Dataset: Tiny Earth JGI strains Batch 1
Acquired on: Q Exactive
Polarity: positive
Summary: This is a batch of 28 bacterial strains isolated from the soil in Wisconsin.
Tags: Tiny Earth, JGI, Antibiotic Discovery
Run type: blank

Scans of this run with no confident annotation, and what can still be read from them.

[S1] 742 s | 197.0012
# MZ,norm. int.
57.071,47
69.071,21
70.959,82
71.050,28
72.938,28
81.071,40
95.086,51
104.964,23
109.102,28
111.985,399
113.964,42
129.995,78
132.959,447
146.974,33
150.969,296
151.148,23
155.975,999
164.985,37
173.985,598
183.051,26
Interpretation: Likely inorganic or metal-containing ion.

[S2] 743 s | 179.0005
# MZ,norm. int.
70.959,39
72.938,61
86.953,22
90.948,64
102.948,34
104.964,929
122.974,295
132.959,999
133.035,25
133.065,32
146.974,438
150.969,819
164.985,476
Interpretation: Likely inorganic or metal-containing ion.

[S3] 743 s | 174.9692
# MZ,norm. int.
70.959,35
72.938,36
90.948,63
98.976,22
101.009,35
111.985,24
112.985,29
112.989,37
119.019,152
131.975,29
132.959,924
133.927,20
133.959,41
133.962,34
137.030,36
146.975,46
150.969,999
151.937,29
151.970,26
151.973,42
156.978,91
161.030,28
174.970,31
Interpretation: Likely inorganic or metal-containing ion.

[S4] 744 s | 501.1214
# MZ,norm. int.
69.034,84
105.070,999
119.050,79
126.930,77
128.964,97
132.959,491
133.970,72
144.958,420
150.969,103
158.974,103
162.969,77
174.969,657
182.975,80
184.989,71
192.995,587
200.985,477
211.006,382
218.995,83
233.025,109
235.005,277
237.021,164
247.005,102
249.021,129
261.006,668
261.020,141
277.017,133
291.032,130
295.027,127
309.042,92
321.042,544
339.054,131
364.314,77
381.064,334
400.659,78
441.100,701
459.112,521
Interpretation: Precursor loses C2H2O to 459.112. Small ions: 105.070 C8H9+, 69.034 C4H5O+. No formula scored well. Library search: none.

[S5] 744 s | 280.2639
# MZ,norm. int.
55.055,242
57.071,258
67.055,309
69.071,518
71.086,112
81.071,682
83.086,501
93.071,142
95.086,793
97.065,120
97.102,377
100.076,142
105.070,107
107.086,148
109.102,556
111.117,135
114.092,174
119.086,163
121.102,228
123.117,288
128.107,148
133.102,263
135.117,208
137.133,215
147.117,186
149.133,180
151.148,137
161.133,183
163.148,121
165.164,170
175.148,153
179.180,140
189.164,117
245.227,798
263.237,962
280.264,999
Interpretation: Tentatively the lipid FA 18:2 amide (C18H33NO, [M+H]+).
Annotated peaks: 280.264 = C18H34NO+ precursor; 263.237 = C18H31O+ (loss of NH3); 245.227 = C18H29+ (loss of H2O + NH3); 179.180 = C13H23+; 165.164 = C12H21+; 163.148 = C12H19+; 151.148 = C11H19+; 149.133 = C11H17+; 147.117 = C11H15+; 137.133 = C10H17+; 135.117 = C10H15+; 133.102 = C10H13+; 128.107 = C7H14NO+; 123.117 = C9H15+; 121.102 = C9H13+; 119.086 = C9H11+; 114.092 = C6H12NO+; 111.117 = C8H15+; 109.102 = C8H13+; 107.086 = C8H11+; 105.070 = C8H9+; 100.076 = C5H10NO+; 97.102 = C7H13+; 97.065 = C6H9O+; 95.086 = C7H11+; 93.071 = C7H9+; 83.086 = C6H11+; 81.071 = C6H9+; 71.086 = C5H11+; 69.071 = C5H9+; 67.055 = C5H7+; 57.071 = C4H9+; 55.055 = C4H7+

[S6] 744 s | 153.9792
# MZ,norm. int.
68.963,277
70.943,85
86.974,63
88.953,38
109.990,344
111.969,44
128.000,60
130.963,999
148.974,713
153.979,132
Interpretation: Likely inorganic or metal-containing ion.

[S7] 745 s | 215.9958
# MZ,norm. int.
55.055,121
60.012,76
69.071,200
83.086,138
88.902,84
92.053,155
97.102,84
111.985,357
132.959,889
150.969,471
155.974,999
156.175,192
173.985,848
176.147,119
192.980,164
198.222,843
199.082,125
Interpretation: Precursor loses C2H2O to 173.985, C2H4O2 to 155.974. No formula scored well. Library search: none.

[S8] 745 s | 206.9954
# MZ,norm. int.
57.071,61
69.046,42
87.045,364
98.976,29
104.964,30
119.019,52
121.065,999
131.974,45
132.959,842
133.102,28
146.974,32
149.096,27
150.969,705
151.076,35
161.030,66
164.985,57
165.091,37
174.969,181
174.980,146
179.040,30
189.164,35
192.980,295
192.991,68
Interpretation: Reads as iron adduct ion (FeC5H11O5+).
